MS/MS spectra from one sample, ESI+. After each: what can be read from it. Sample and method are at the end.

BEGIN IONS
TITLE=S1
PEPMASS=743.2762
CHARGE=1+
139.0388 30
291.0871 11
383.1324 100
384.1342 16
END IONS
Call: Candidate ion formulas, none certain: C34H47O18+ (score 0.85, explains 87%). If right, neutral C34H46O18, [M+H]+. Under C34H47O18+: main product ions: 383.1324 C18H23O9+, 291.0871 C15H15O6+, 139.0388 C7H7O3+. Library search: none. RT = 1.4 min

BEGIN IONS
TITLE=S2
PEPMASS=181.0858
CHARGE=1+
71.0495 41 C4H7O+
93.0699 29 C7H9+ loss of C3H4O3
95.0492 54 C6H7O+ loss of C4H6O2
99.0441 72 C5H7O2+ loss of C5H6O
111.0442 27 C6H7O2+ loss of C4H6O
112.0758 63
121.0648 50 C8H9O+ loss of C2H4O2
123.0442 72 C7H7O2+ loss of C3H6O
135.0806 100 C9H11O+ loss of CH2O2
137.0599 93 C8H9O2+ loss of C2H4O
139.0755 45 C8H11O2+ loss of C2H2O
151.0755 24 C9H11O2+ loss of CH2O
163.0755 86 C10H11O2+ loss of H2O
181.0858 76 precursor
END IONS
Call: C10H13O3+; most likely C10H12O3 as [M+H]+. No structure assigned. Estimated probability 0.75. RT = 0.7 min

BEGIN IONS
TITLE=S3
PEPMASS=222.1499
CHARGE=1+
83.0857 57 C6H11+
87.0442 33 C4H7O2+
93.0700 17 C7H9+
95.0492 30 C6H7O+
99.0442 25 C5H7O2+
111.0806 32 C7H11O+
123.0805 19
129.0912 29 C7H13O2+ loss of C6H7N
136.1123 61
165.0913 23 C10H13O2+ loss of C3H7N
181.0861 16
203.1278 17
205.1220 20 C13H17O2+ loss of NH3
222.1491 100 precursor
END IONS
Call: Best ion formula, uncertain: C13H20NO2+. Estimated probability 0.65. RT = 1.6 min

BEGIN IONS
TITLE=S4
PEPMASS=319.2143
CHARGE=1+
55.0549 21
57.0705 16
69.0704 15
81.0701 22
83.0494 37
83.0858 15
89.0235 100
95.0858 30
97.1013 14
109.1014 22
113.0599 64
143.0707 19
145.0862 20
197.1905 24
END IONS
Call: Low-mass fragments fit 109.1014 C8H13+, 97.1013 C7H13+, 95.0858 C7H11+, 89.0235 C3H5O3+, 83.0858 C6H11+, 83.0494 C5H7O+, 81.0701 C6H9+, 69.0704 C5H9+, 57.0705 C4H9+, 55.0549 C4H7+. Formula: undetermined. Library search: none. RT = 3.7 min

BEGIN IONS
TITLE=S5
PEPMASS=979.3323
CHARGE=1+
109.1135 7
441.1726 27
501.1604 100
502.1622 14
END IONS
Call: C40H60NaO26+; most likely C20H30O13 as [2M+Na]+. No structure assigned. This ion alone may not settle the call. Estimated probability 0.77. RT = 1.7 min

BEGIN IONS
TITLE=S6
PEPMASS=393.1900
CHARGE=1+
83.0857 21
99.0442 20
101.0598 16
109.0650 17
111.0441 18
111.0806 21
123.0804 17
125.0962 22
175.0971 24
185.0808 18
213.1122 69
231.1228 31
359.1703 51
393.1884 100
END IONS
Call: Low-mass fragments fit 109.0650 C7H9O+, 83.0857 C6H11+. Formula: undetermined. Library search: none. RT = 2.4 min

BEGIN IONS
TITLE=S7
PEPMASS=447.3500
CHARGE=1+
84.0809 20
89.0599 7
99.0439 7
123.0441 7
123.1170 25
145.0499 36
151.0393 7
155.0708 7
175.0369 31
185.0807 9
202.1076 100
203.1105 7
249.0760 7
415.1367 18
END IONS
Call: Low-mass fragments fit 155.0708 C8H11O3+, 123.1170 C9H15+, 89.0599 C4H9O2+, 84.0809 C5H10N+. Formula: undetermined. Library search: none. RT = 1.7 min

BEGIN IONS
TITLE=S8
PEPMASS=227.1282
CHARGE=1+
55.0548 18 C4H7+
67.0547 18 C5H7+
81.0702 10 C6H9+
83.0857 19 C6H11+
93.0702 14 C7H9+
97.1014 40 C7H13+
107.0857 22 C8H11+
109.1013 34 C8H13+
123.0806 14
125.0963 57 C8H13O+
135.0807 11 C9H11O+ loss of C3H8O3
151.1121 14 C10H15O+ loss of C2H4O3
189.1123 28 C9H17O4+ loss of C3H2
227.1282 100 precursor
END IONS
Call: C12H19O4+; most likely C12H18O4 as [M+H]+. No structure assigned. Estimated probability 0.75. RT = 3.8 min

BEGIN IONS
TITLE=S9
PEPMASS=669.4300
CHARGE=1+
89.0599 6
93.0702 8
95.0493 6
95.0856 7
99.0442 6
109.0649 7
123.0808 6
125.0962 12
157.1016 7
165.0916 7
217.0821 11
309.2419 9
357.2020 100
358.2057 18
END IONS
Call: Low-mass fragments fit 157.1016 C12H13+, 95.0856 C7H11+, 93.0702 C7H9+, 89.0599 C4H9O2+. Formula: undetermined. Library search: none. RT = 3.7 min

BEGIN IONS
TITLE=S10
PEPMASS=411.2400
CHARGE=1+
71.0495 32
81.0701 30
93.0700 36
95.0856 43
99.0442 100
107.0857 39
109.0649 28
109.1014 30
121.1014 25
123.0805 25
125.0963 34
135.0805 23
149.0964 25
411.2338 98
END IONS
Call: Low-mass fragments fit 149.0964 C10H13O+, 121.1014 C9H13+, 109.1014 C8H13+, 107.0857 C8H11+, 95.0856 C7H11+, 93.0700 C7H9+, 81.0701 C6H9+, 71.0495 C4H7O+. Candidate ion formulas, none certain: C22H35O7+ (score 0.24, explains 100%). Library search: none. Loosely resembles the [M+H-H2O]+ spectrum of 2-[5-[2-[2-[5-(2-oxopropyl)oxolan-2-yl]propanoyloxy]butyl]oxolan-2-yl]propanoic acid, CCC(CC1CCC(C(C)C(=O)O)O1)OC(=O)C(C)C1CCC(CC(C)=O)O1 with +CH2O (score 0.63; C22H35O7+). RT = 3.3 min

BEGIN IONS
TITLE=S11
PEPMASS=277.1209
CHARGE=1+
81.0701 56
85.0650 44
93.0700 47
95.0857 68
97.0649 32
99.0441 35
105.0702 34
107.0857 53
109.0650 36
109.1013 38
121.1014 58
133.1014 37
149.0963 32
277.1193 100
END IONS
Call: Candidate ion formulas, none certain: C19H17O2+ (score 0.61, explains 100%); C11H21N2O4S+ (score 0.30, explains 95%). Under C19H17O2+: assigned ions: 109.0650 C7H9O+, 107.0857 C8H11+, 105.0702 C8H9+, 99.0441 C5H7O2+, 97.0649 C6H9O+, 95.0857 C7H11+, 93.0700 C7H9+, 85.0650 C5H9O+, 81.0701 C6H9+. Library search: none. RT = 2.7 min

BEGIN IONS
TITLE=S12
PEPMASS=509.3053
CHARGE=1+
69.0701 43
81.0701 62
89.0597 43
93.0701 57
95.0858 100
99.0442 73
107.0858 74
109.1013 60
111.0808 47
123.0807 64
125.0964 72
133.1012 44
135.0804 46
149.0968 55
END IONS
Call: Candidate ion formulas, none certain: C35H41O3+ (score 0.56, explains 100%). If right, neutral C35H40O3, [M+H]+. Under C35H41O3+: assigned ions: 149.0968 C10H13O+, 135.0804 C9H11O+, 133.1012 C10H13+, 125.0964 C8H13O+, 111.0808 C7H11O+, 109.1013 C8H13+, 107.0858 C8H11+, 99.0442 C5H7O2+, 95.0858 C7H11+, 93.0701 C7H9+, 81.0701 C6H9+, 69.0701 C5H9+. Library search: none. RT = 3.6 min

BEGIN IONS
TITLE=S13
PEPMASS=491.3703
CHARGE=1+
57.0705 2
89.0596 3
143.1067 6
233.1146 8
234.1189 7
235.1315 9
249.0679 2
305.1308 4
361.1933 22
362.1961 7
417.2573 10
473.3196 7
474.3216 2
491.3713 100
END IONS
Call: The ion is C28H52NaO5+. A better scan would help confirm this. RT = 5.6 min

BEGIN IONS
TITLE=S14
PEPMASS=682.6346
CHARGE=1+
60.0449 100 C2H6NO+
67.0546 10 C5H7+
69.0701 9 C5H9+
79.0544 7 C6H7+
81.0702 21 C6H9+
95.0856 18 C7H11+
119.0854 11 C9H11+
121.1013 6 C9H13+
262.2529 70 C18H32N+
280.2630 52 C18H34NO+
298.2752 11 C18H36NO2+
316.2820 7
664.6252 26 C42H82NO4+ loss of H2O
665.6237 18
END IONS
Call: C42H84NO5+; most likely C42H83NO5 as [M+H]+. No structure assigned. Estimated probability 0.97. RT = 6.6 min

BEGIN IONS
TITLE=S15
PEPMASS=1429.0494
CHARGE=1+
57.0341 16 C3H5O+
59.0497 100 C3H7O+
87.0444 9 C4H7O2+
99.0808 9 C6H11O+
115.0752 18 C6H11O2+
117.0912 45 C6H13O2+
175.1331 15 C9H19O3+
233.1759 7 C12H25O4+
447.3454 6 C28H47O4+
END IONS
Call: Best ion formula, uncertain: C72H150NO25+. Estimated probability 0.66. RT = 5.6 min.
Ranked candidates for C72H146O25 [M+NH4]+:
CC(O)COC(C)COC(C)COC(C)COC(C)COC(C)COC(C)COC(C)COC(C)COC(C)COC(C)COC(C)COC(C)COC(C)COC(C)COC(C)COC(C)COC(C)COC(C)COC(C)COC(C)COC(C)COC(C)COC(C)CO, p=44%
not listed, p=56%

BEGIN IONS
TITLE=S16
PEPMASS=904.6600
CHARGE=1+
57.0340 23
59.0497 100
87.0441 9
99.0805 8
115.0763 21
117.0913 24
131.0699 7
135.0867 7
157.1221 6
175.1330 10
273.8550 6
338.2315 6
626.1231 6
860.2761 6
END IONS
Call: Low-mass fragments fit 117.0913 C6H13O2+, 115.0763 C6H11O2+, 87.0441 C4H7O2+, 59.0497 C3H7O+, 57.0340 C3H5O+. Formula: undetermined. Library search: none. RT = 6.1 min

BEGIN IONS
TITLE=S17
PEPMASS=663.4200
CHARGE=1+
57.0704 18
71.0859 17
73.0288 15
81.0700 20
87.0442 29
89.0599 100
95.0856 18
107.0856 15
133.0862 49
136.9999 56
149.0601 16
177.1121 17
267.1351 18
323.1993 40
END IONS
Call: Low-mass fragments fit 133.0862 C6H13O3+, 107.0856 C8H11+, 95.0856 C7H11+, 89.0599 C4H9O2+, 87.0442 C4H7O2+, 81.0700 C6H9+, 73.0288 C3H5O2+, 71.0859 C5H11+, 57.0704 C4H9+. Formula: undetermined. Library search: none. RT = 4.1 min

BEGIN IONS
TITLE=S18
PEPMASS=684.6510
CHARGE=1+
57.0705 19 C4H9+
59.0497 33 C3H7O+
60.0449 100 C2H6NO+
71.0860 19 C5H11+
81.0702 16 C6H9+
87.0442 15 C4H7O2+
89.0599 26
133.0864 16
264.2683 66 C18H34N+
265.2523 15 C18H33O+
282.2786 99 C18H36NO+
297.2793 23 C19H37O2+
300.2891 29 C18H38NO2+
666.6387 27 C42H84NO4+ loss of H2O
END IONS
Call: C42H86NO5+; most likely C42H85NO5 as [M+H]+. No structure assigned. Estimated probability 0.76. RT = 5.3 min

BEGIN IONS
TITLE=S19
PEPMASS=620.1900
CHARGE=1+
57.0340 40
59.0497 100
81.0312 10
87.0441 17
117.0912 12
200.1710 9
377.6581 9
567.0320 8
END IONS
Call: Low-mass fragments fit 117.0912 C6H13O2+, 87.0441 C4H7O2+, 59.0497 C3H7O+, 57.0340 C3H5O+. Candidate ion formulas, none certain: C34H31NNaO9+ (score 0.29, explains 76%); C36H30NO9+ (score 0.10, explains 67%). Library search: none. RT = 7.5 min

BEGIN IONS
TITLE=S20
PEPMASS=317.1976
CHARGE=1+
83.0858 71 C6H11+
95.0856 23 C7H11+
97.1013 20 C7H13+
109.0650 48 C7H9O+
111.0806 55 C7H11O+
125.0963 62 C8H13O+
129.0911 42 C7H13O2+
149.0600 24 C9H9O2+
150.0633 25
157.0863 28 C8H13O3+
167.1070 63 C10H15O2+
175.0968 100 C8H15O4+
189.1124 20 C9H17O4+
265.1799 26
END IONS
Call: C16H29O6+; most likely C16H28O6 as [M+H]+. No structure assigned. A better scan would help confirm this. Estimated probability 0.75. RT = 3.1 min.
Ranked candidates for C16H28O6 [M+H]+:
O=C(O)CCCCCCCOC(=O)CCCCCCC(=O)O (in silico), p=10%
CCC(CCCC(=O)O)COC(=O)CCCCCCC(=O)O (in silico), p=3%
not listed, p=87%

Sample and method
Sample origin: Homo sapiens
Instrument: Q Exactive
Study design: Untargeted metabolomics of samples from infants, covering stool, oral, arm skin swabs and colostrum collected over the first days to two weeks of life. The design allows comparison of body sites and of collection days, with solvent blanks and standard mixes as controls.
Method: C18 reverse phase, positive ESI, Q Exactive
Material: oral cavity swab
Extract: ethanol-water (9:1)
Time: day 3
